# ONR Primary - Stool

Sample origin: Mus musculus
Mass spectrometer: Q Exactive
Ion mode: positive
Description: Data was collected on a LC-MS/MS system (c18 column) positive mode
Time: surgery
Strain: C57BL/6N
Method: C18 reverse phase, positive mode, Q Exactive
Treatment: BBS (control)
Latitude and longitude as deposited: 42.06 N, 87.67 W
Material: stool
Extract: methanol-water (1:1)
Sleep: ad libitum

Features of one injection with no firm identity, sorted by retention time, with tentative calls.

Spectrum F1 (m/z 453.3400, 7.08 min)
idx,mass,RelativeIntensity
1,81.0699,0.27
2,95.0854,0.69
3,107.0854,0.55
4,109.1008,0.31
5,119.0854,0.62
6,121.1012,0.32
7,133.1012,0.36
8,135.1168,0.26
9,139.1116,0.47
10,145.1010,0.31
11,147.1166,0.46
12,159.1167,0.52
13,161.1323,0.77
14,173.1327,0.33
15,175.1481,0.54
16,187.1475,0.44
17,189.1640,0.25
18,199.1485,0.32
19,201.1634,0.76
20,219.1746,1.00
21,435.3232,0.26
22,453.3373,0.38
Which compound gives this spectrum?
By mass alone: 173.1327 C13H17+, 161.1323 C12H17+, 159.1167 C12H15+, 147.1166 C11H15+, 145.1010 C11H13+, 139.1116 C9H15O+, 135.1168 C10H15+, 133.1012 C10H13+, 121.1012 C9H13+, 119.0854 C9H11+, 109.1008 C8H13+, 107.0854 C8H11+, 95.0854 C7H11+, 81.0699 C6H9+. Formula candidates: C27H49O3S+ (96% of fragment height); C23H49O8+ (96% of fragment height).

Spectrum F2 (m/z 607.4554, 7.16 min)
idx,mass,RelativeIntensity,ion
1,65.0891,0.04,
2,66.9662,0.04,
3,105.9055,0.05,
4,302.0724,0.05,
5,337.2346,0.69,C18H34NaO4+
6,434.7316,0.06,
7,501.0463,0.05,
8,607.4561,1.00,C34H64NaO7+ precursor
What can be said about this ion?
Best ion formula, uncertain: C34H64NaO7+.

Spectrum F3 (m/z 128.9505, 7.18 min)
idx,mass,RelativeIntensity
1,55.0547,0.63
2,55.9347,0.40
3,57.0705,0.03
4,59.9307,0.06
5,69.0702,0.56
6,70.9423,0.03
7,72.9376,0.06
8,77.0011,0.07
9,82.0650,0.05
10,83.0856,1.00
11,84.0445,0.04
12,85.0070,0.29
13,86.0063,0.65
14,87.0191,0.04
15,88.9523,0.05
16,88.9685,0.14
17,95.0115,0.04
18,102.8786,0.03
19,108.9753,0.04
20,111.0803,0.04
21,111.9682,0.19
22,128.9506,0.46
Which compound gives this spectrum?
Likely inorganic or metal-containing ion. This scan alone may not settle the call. Estimated probability 0.78.

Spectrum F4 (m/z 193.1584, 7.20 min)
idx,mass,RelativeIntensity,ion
1,58.0655,0.28,
2,67.0545,0.16,C5H7+
3,79.0543,0.08,C6H7+
4,81.0701,0.24,C6H9+
5,91.0540,0.09,C7H7+
6,93.0700,0.18,C7H9+
7,95.0855,0.46,C7H11+
8,105.0698,0.14,C8H9+
9,107.0855,0.17,C8H11+
10,109.1009,0.19,C8H13+
11,111.9682,0.44,
12,119.0854,0.28,C9H11+
13,121.1011,0.09,C9H13+
14,129.9790,0.20,
15,133.1011,0.27,C10H13+
16,135.0439,1.00,
17,135.1167,0.17,C10H15+
18,147.1167,0.21,C11H15+
19,149.1324,0.19,C11H17+
20,159.1034,0.12,
21,175.1479,0.62,C13H19+
22,193.1584,0.82,C13H21O+ precursor
Identity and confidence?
Likely formula C13H20O ([M+H]+, ion C13H21O+). Estimated probability 0.79.

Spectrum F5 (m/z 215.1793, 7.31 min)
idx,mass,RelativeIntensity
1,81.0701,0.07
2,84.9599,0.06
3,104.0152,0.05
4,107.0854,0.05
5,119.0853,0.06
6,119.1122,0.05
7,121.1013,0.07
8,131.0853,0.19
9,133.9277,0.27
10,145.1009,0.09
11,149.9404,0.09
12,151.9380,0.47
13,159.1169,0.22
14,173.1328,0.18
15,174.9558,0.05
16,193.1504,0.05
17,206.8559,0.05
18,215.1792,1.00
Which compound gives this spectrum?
Composition C16H23+; not identified further. This scan alone may not settle the call.

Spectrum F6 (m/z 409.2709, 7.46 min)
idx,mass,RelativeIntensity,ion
1,55.0548,0.03,
2,57.0341,0.11,C3H5O+
3,57.0705,0.04,
4,67.0546,0.03,
5,69.0703,0.10,C5H9+
6,71.0860,0.03,
7,81.0702,0.09,C6H9+
8,83.0858,0.14,C6H11+
9,95.0857,0.09,C7H11+
10,97.1014,0.15,C7H13+
11,107.0856,0.03,
12,109.1012,0.04,
13,111.1169,0.02,
14,112.9997,0.81,CH6O4P+
15,114.9880,0.02,
16,121.1021,0.04,C9H13+
17,133.1020,0.03,
18,137.1323,0.02,
19,169.0260,1.00,C4H10O5P+
20,184.8813,0.02,
21,189.1640,0.03,
22,330.2407,0.02,
Which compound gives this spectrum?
Likely formula C20H41O6P ([M+H]+, ion C20H42O6P+). Estimated probability 0.89.
Possible structures for C20H41O6P [M+H]+ (probability): CCCCCCCCCCCCCCCC1OCC(COP(=O)(O)OC)O1 (in silico) (0.19); other (0.81)

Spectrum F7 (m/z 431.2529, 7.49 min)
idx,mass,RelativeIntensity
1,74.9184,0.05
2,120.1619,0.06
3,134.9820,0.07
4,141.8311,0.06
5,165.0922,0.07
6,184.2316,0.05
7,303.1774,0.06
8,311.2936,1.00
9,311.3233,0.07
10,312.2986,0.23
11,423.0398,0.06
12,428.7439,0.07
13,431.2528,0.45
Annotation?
Best ion formula, uncertain: C20H41NaO6P+. This ion alone may not settle the call.

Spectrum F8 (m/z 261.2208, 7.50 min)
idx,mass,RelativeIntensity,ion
1,67.0545,0.07,C5H7+
2,79.0545,0.15,C6H7+
3,81.0701,0.14,C6H9+
4,93.0697,0.16,C7H9+
5,95.0852,0.24,C7H11+
6,105.0698,0.07,C8H9+
7,107.0856,0.18,C8H11+
8,109.1011,0.12,C8H13+
9,119.0856,0.14,C9H11+
10,121.1010,0.29,C9H13+
11,131.0855,0.14,C10H11+
12,135.1167,0.24,C10H15+
13,145.1011,0.13,C11H13+
14,147.1167,0.14,C11H15+
15,149.1323,0.15,C11H17+
16,159.1167,0.13,C12H15+
17,161.1325,0.06,C12H17+
18,163.1480,0.15,C12H19+
19,173.1320,0.14,C13H17+
20,215.1794,0.24,C16H23+
21,243.2111,0.62,C18H27+
22,261.2211,1.00,C18H29O+ precursor
Which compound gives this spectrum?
Tentatively the lipid FA 18:3 (C18H30O2, [M+H-H2O]+). Estimated probability 0.53.
